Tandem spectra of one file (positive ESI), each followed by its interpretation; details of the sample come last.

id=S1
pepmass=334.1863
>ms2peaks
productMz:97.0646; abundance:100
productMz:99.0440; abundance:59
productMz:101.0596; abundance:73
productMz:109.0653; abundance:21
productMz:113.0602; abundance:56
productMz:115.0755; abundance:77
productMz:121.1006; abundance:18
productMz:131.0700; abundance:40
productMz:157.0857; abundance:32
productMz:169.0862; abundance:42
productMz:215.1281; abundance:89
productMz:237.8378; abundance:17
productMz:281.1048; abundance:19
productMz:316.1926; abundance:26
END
Tentative composition C15H28NO7+. This spectrum alone may not be enough to confirm it. Confidence 0.81. Elutes at 9.3 min.
Annotated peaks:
215.1281 C11H19O4+
169.0862 C9H13O3+
157.0857 C8H13O3+
131.0700 C6H11O3+
121.1006 C9H13+
115.0755 C6H11O2+
113.0602 C6H9O2+
109.0653 C7H9O+
101.0596 C5H9O2+
99.0440 C5H7O2+
97.0646 C6H9O+

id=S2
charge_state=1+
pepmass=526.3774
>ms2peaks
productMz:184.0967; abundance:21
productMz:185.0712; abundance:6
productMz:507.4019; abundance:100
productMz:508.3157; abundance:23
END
Composition C26H55NO7P+; not identified further. The selected precursor is its M+2 isotope peak. Elutes at 9.1 min.

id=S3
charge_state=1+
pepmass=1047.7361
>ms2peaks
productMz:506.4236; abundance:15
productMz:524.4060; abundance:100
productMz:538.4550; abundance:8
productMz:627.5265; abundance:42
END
Composition C52H109N2O14P2+; not identified further. This scan alone may not settle the call. Much of the strong signal is not assigned to this ion. Elutes at 9.1 min.

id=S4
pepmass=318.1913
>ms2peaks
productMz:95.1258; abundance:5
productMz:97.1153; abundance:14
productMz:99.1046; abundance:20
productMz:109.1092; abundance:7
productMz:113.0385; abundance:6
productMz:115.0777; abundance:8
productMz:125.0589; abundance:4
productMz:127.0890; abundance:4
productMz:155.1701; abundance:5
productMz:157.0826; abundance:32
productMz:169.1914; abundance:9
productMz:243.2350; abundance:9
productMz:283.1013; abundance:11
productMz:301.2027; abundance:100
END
Composition C15H28NO6+; not identified further. This scan alone may not settle the call. Much of the strong signal is not assigned to this ion. Elutes at 9.5 min.

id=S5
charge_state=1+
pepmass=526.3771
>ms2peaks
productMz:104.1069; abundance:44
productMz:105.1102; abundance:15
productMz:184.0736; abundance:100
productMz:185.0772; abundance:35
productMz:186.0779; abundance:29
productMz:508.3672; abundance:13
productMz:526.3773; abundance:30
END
Composition C26H55NO7P+; not identified further. Likely class: Glycerophospholipids. The selected precursor is its M+2 isotope peak. Confidence 0.94. Elutes at 9.2 min.

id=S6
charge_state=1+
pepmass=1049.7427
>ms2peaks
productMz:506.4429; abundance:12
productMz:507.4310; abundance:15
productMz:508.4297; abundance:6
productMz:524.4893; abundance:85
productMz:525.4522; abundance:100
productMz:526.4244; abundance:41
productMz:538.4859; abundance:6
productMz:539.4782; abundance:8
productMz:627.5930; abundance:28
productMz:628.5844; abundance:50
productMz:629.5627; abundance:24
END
Composition C52H109N2O14P2+; not identified further. The selected precursor is its M+2 isotope peak. Elutes at 9.2 min.

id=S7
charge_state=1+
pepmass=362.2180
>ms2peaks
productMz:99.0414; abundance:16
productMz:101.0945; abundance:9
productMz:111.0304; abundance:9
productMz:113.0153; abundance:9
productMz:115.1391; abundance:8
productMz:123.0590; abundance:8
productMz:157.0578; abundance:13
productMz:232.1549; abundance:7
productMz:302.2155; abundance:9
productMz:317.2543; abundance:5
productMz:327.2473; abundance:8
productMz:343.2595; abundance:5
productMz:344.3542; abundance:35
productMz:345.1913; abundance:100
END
Likely formula C17H28O7 ([M+NH4]+, ion C17H32NO7+). This scan alone may not settle the call. Confidence 0.75. Elutes at 9.5 min.
Annotated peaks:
345.1913 C17H29O7+ loss of NH3
232.1549 C11H22NO4+

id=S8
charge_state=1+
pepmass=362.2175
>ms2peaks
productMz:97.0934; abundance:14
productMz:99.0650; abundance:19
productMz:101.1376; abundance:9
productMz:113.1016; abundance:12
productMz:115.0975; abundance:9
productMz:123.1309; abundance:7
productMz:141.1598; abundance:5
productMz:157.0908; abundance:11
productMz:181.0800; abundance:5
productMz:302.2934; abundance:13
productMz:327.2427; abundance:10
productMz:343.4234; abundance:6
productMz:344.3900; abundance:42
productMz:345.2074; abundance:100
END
Composition C17H32NO7+; not identified further. This scan alone may not settle the call. Elutes at 9.7 min.

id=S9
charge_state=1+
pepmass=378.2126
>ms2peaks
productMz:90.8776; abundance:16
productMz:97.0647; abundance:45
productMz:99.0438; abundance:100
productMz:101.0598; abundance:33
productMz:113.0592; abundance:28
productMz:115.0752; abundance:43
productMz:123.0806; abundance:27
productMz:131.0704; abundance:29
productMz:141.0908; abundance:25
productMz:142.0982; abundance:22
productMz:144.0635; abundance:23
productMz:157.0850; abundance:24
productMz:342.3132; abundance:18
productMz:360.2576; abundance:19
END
Tentative composition C17H32NO8+. This spectrum alone may not be enough to confirm it. Confidence 0.63. Elutes at 9.6 min.
Annotated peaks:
141.0908 C8H13O2+
131.0704 C6H11O3+
123.0806 C8H11O+
115.0752 C6H11O2+
113.0592 C6H9O2+
101.0598 C5H9O2+
99.0438 C5H7O2+
97.0647 C6H9O+

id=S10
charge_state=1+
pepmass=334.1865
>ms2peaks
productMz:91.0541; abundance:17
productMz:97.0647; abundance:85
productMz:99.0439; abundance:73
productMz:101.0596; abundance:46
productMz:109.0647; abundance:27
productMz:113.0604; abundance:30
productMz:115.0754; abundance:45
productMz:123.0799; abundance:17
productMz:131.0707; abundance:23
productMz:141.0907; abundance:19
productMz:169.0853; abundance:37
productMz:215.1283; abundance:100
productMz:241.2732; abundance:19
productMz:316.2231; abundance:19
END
Likely formula C15H24O7 ([M+NH4]+, ion C15H28NO7+). This scan alone may not settle the call. Confidence 0.72. Elutes at 9.6 min.
Annotated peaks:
215.1283 C11H19O4+
169.0853 C9H13O3+
141.0907 C8H13O2+
131.0707 C6H11O3+
123.0799 C8H11O+
115.0754 C6H11O2+
113.0604 C6H9O2+
109.0647 C7H9O+
101.0596 C5H9O2+
99.0439 C5H7O2+
97.0647 C6H9O+
91.0541 C7H7+

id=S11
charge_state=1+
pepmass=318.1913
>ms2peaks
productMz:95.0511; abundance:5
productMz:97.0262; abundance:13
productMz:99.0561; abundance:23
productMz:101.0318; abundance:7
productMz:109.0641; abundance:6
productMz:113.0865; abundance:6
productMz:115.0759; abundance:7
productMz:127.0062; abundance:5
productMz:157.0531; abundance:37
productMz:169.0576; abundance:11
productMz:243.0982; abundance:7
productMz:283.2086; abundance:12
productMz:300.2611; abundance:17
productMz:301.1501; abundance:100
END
Tentative composition C15H28NO6+. This scan alone may not settle the call. Elutes at 9.4 min.

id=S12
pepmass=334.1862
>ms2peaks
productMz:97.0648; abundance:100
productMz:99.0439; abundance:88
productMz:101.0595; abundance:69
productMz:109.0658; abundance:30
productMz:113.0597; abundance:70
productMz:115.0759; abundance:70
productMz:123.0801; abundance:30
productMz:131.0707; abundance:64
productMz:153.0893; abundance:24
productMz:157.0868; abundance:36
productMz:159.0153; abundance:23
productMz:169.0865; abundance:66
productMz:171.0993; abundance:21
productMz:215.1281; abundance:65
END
Tentative composition C15H28NO7+. This spectrum alone may not be enough to confirm it. Confidence 0.80. Elutes at 9.4 min.
Annotated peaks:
215.1281 C11H19O4+
169.0865 C9H13O3+
157.0868 C8H13O3+
131.0707 C6H11O3+
123.0801 C8H11O+
115.0759 C6H11O2+
113.0597 C6H9O2+
109.0658 C7H9O+
101.0595 C5H9O2+
99.0439 C5H7O2+
97.0648 C6H9O+

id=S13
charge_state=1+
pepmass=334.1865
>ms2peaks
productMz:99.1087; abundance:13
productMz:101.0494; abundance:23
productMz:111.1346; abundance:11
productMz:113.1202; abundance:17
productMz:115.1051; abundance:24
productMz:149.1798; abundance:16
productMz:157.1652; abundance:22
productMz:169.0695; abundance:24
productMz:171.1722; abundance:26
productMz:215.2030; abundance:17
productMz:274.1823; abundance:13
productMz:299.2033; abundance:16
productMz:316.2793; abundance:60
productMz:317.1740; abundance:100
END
Tentative composition C15H28NO7+. This scan alone may not settle the call. Elutes at 9.6 min.

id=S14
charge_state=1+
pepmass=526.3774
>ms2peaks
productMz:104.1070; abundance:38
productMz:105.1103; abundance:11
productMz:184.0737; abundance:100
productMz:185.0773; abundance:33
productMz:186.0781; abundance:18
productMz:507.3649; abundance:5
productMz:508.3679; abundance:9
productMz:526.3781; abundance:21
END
Composition C26H55NO7P+; not identified further. Likely class: Glycerophospholipids. The selected precursor is its M+2 isotope peak. Confidence 0.97. Elutes at 9.1 min.

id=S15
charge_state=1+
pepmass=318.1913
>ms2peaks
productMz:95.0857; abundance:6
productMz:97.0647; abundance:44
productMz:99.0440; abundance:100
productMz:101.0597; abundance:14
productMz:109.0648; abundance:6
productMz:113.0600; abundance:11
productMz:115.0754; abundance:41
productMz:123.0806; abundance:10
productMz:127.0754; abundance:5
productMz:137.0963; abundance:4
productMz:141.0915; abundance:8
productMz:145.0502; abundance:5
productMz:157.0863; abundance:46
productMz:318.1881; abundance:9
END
Likely formula C15H24O6 ([M+NH4]+, ion C15H28NO6+). Confidence 0.88. Elutes at 9.4 min.
Annotated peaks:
318.1881 C15H28NO6+ (precursor)
157.0863 C8H13O3+
145.0502 C6H9O4+
141.0915 C8H13O2+
137.0963 C9H13O+
127.0754 C7H11O2+
123.0806 C8H11O+
115.0754 C6H11O2+
113.0600 C6H9O2+
109.0648 C7H9O+
101.0597 C5H9O2+
99.0440 C5H7O2+
97.0647 C6H9O+
95.0857 C7H11+
Chance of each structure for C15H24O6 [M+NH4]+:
CC=COC1C(C2COC(C)(C)O2)OC2OC(C)(C)OC21 11%
other 89%

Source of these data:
Organism or sample type: Homo sapiens
MS platform: LTQ Velos ETD
Clinical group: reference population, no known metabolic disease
Material: blood plasma
Method: LC-MS/MS lipidomics positive mode
Study: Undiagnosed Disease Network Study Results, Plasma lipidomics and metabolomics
